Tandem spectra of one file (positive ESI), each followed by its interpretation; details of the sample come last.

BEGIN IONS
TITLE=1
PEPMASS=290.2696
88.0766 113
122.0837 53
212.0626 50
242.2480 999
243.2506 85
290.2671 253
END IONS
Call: Tentative formulas, best first: C16H36NO3+ 0.20. Eluted at 323 s.

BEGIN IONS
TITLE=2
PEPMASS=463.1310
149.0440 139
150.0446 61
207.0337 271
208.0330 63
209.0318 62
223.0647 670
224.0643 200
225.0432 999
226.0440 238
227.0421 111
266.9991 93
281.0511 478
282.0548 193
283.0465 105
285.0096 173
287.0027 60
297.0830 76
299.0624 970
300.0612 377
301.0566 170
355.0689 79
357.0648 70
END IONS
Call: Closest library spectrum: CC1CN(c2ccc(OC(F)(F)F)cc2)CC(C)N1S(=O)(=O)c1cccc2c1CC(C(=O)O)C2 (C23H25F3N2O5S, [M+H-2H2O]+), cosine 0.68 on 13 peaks; too weak to name it. Eluted at 466 s.

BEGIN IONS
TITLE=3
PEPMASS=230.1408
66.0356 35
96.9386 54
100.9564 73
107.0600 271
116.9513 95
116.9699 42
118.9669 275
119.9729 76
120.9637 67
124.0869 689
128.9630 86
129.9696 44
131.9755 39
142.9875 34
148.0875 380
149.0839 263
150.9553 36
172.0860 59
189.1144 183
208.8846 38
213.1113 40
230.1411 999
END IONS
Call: Ion formula probably C12H16N5+. A better scan would help confirm this. Estimated probability 0.81. Eluted at 734 s.
Peak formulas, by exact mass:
107.0600: C6H7N2+
124.0869: C6H10N3+
148.0875: C8H10N3+ (C4H6N2 lost)
189.1144: C10H13N4+ (C2H3N lost)
230.1411: C12H16N5+ (precursor)

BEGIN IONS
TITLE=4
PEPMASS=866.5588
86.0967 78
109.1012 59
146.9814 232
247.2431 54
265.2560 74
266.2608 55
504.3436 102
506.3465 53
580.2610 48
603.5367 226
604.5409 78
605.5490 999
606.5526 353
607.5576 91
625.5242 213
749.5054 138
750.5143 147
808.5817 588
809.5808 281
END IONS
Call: No confident match or formula. Eluted at 448 s.

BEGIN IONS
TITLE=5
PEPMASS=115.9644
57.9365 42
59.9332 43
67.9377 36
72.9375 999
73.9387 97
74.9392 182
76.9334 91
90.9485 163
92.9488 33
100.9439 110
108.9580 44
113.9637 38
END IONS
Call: Reads as inorganic or metal-containing ion. Estimated probability 0.80. Eluted at 735 s.

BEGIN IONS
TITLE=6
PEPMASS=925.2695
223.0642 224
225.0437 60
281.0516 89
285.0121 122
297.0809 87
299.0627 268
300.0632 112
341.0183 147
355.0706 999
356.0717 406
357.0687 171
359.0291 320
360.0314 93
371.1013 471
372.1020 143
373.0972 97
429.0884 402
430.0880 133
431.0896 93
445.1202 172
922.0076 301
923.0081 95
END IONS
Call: Reads as siloxane background ion. Estimated probability 0.95. Eluted at 651 s.

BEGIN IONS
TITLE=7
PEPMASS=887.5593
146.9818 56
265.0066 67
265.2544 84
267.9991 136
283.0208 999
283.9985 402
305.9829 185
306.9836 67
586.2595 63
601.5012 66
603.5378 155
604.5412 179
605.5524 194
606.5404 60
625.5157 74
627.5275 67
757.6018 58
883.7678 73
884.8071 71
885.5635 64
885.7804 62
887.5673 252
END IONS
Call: Ion formula probably C45H85NaO13P+. Estimated probability 0.73. Eluted at 546 s.
Peak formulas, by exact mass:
146.9818: C2H5NaO4P+
601.5012: C42H65O2+
603.5378: C39H71O4+
605.5524: C39H73O4+

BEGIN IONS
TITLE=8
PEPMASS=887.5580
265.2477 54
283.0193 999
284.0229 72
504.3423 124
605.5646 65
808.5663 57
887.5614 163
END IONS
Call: Ion C45H85NaO13P+, likely [M+Na]+ of C45H85O13P; structure open. Class: Glycerophospholipids. Estimated probability 0.81. Eluted at 453 s.
Peak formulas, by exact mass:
283.0193: C6H13NaO9P+
504.3423: C28H49NaO6+•
887.5614: C45H85NaO13P+ (precursor)

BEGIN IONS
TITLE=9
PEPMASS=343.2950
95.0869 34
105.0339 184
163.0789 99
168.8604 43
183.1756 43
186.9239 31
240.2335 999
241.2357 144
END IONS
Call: Tentative formulas, best first: C19H39N2O3+ 0.46. Eluted at 314 s.

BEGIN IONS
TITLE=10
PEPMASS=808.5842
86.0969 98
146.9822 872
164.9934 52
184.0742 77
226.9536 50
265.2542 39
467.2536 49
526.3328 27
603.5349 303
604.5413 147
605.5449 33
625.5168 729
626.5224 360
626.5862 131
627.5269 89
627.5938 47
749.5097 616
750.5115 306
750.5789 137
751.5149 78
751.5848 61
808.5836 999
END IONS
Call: Composition C44H84NNaO8P+; not identified further. Class: Glycerophospholipids. Estimated probability 0.95. Eluted at 729 s.
Peak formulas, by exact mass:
86.0969: C5H12N+
146.9822: C2H5NaO4P+
164.9934: C2H7NaO5P+
467.2536: C23H41NaO6P+
627.5938: C39H79O5+
749.5097: C41H75NaO8P+ (C3H9N lost)
808.5836: C44H84NNaO8P+ (precursor)

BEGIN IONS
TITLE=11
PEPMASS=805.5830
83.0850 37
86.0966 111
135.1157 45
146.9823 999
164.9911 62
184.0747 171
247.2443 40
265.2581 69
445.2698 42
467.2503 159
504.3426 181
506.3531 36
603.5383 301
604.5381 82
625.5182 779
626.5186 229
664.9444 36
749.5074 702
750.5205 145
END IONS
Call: Neutral losses: C6H12O6 to 625.5182. Eluted at 451 s.

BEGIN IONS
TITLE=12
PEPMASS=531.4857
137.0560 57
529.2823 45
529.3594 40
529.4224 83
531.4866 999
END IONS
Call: Composition C32H64N2NaO2+; not identified further. Another ion of the same compound would help confirm this. Eluted at 639 s.

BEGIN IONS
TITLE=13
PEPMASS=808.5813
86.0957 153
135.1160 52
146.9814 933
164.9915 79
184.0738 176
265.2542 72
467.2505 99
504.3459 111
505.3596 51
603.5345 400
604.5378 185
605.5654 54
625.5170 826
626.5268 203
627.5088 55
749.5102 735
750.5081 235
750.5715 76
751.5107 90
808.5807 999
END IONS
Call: Ion C44H84NNaO8P+, likely [M+Na]+ of C44H84NO8P; structure open. Class: Glycerophospholipids. Estimated probability 0.70. Eluted at 434 s.
Peak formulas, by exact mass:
86.0957: C5H12N+
135.1160: C10H15+
146.9814: C2H5NaO4P+
164.9915: C2H7NaO5P+
504.3459: C26H51NO6P+
749.5102: C41H75NaO8P+ (C3H9N lost)
750.5081: C40H74NNaO8P+ (C4H10 lost)
808.5807: C44H84NNaO8P+ (precursor)

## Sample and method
Mass spectrometer: maXis
Study design: Commercial glyphosate herbicide standard analysed by LC-MS/MS at two concentrations. Two gradients (SEED and FoodOmics) appear to be used. The data serve as reference spectra.
Preparation in this study: C18 reversed-phase UHPLC, Bruker maXis Impact QTOF, positive polarity LC-MS/MS; SEED and FoodOmics gradients.
Sample: dose: 0.05 mg/mL; material: glyphosate; run type: standard
Dataset: glyphosate commercial standard
Repository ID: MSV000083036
